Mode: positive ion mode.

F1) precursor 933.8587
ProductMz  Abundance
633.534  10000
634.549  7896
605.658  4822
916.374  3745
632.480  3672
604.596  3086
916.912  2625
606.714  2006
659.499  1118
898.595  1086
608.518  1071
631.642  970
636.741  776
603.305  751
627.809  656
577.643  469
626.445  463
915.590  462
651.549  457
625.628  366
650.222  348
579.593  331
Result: Best ion formula, uncertain: C59H114NO6+. What was isolated is the M+1 isotope of that ion. Retention time: 27.2 min.

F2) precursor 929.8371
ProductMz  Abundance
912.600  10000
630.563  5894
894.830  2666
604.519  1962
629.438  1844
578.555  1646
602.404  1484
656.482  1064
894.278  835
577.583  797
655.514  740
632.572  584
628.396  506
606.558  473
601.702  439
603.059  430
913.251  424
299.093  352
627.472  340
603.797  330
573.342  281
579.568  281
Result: Best ion formula, uncertain: C59H110NO6+. What was isolated is the M+1 isotope of that ion. Retention time: 26.3 min.

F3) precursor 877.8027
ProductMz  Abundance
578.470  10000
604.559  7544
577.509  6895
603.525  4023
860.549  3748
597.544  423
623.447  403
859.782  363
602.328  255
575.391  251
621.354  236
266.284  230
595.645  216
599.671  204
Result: Best ion formula, uncertain: C55H106NO6+. What was isolated is the M+1 isotope of that ion. Retention time: 27.3 min.

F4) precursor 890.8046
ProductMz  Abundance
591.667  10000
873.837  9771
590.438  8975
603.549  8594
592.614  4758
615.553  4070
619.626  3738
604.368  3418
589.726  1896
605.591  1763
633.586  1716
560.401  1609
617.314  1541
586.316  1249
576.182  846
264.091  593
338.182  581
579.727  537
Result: Best ion formula, uncertain: C56H106NO6+. What was isolated is the M+2 isotope of that ion. Retention time: 25.6 min.

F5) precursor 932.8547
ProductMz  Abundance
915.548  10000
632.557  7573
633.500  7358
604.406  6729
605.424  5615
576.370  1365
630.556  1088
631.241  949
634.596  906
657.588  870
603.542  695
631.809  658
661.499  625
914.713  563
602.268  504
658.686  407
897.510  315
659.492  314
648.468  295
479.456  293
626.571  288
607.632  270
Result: Best ion formula, uncertain: C59H114NO6+. This scan alone may not settle the call. Some main peaks are unassigned, so the spectrum may be mixed. Retention time: 27.0 min.

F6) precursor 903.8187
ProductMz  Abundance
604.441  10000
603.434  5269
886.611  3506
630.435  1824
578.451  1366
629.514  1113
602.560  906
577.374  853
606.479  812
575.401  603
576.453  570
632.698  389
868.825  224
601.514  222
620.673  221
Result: Best ion formula, uncertain: C57H108NO6+. What was isolated is the M+1 isotope of that ion. Retention time: 26.6 min.

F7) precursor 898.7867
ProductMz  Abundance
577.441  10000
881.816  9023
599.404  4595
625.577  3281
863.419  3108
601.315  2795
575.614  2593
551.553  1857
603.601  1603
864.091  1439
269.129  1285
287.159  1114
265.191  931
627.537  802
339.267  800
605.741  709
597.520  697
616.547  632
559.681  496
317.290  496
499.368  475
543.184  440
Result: Best ion formula, uncertain: C57H104NO6+. Some main peaks are unassigned, so the spectrum may be mixed. Retention time: 25.5 min.

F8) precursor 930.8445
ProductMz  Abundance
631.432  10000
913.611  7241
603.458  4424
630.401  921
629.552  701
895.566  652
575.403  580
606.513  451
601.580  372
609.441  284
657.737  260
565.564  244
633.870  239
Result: Best ion formula, uncertain: C59H112NO6+. Some main peaks are unassigned, so the spectrum may be mixed. Retention time: 26.7 min.

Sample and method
Source: Mus musculus
Mass spectrometer: LTQ-FT Thermo Scientific
Preparation in this study: Lipid droplets isolated from mouse liver, lipids extracted, diluted 1:50 for TG and 1:3 for phospholipids; reverse-phase C18 UHPLC (Hypersil GOLD) with positive ESI on LTQ-FT Ultra.
Genotype: wild type
Material: hepatocyte lipid droplets
Method: phospholipid positive mode LC-MS, FT-ICR
Treatment: fed high-fat diet
Study: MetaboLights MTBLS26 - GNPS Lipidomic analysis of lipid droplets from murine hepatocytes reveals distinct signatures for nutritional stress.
